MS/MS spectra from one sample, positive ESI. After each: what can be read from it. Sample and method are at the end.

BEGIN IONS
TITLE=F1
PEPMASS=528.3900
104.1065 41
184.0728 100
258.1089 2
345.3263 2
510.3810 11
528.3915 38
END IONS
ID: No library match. Tentative formulas, best first: C28H55N3O4P+ (score 0.11, explains 94%). Precursor loses H2O to 510.3810. Fragments with one fitting formula: 104.1065 C5H14NO+. Elutes at 467 s.

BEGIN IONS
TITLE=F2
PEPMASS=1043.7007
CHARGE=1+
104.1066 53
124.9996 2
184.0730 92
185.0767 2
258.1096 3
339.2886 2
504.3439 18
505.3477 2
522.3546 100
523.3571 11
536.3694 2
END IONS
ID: The ion is C52H105N2O14P2+. Likely class: Glycerophospholipids. Confidence 0.99. Elutes at 469 s.
Fragment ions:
184.0730: C5H15NO4P+
104.1066: C5H14NO+

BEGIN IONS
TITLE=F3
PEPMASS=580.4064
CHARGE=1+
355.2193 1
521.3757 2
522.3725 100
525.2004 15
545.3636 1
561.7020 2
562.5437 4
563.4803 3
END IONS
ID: Tentative composition C28H59N3O7P+. This scan alone may not settle the call. Elutes at 471 s.

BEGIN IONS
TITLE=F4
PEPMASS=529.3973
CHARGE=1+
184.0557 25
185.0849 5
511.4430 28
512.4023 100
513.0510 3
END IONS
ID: Tentative composition C32H53N2O4+. This scan alone may not settle the call. Elutes at 473 s.

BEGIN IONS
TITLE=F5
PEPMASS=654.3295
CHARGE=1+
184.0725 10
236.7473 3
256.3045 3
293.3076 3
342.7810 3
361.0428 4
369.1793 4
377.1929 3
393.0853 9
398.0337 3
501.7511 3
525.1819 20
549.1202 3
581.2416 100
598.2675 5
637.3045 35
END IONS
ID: Tentative composition C33H54NO8P2+. Confidence 0.58. Elutes at 476 s.
Fragment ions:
637.3045: C33H51O8P2+ (NH3 lost)
598.2675: C29H46NO8P2+ (C4H8 lost)
581.2416: C29H43O8P2+ (C4H11N lost)
393.0853: C15H23O8P2+
184.0725: C5H15NO4P+
Possible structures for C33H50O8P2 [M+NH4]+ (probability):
CC(C)(C)c1ccc(OP2(=O)OCC3(CO2)COP(=O)(Oc2ccc(C(C)(C)C)cc2C(C)(C)C)OC3)c(C(C)(C)C)c1: 33%
not listed: 67%

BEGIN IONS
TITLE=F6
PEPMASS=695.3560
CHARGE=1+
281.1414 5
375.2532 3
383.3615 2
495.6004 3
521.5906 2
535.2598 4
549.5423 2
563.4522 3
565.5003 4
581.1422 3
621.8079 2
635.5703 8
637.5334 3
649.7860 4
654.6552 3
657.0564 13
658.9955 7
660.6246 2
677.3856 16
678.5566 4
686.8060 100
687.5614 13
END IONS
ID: Tentative composition C35H57N2O8P2+. This ion alone may not settle the call. Much of the strong signal is not assigned to this ion. Elutes at 476 s.

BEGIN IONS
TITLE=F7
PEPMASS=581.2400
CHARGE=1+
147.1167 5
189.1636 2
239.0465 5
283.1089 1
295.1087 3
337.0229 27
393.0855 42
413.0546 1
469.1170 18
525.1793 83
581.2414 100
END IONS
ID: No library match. Tentative formulas, best first: C29H43O8P2+ (score 0.20, explains 100%). Precursor loses C4H8 to 525.1793. Fragments with one fitting formula: 147.1167 C11H15+. Elutes at 479 s.

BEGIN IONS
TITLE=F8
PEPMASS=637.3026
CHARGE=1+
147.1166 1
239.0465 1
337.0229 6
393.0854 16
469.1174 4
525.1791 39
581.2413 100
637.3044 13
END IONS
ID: Tentative composition C33H51O8P2+. This ion alone may not settle the call. Confidence 0.70. Elutes at 481 s.
Fragment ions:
637.3044: C33H51O8P2+ (precursor)
581.2413: C29H43O8P2+ (C4H8 lost)
525.1791: C25H35O8P2+
469.1174: C21H27O8P2+
393.0854: C15H23O8P2+
337.0229: C11H15O8P2+

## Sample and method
Acquired on: LTQ Velos ETD
Preparation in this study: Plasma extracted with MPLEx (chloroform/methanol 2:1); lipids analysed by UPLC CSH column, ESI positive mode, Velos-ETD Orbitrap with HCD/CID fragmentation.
Run type: pooled QC
Method: LC-MS/MS lipidomics, positive mode
Project: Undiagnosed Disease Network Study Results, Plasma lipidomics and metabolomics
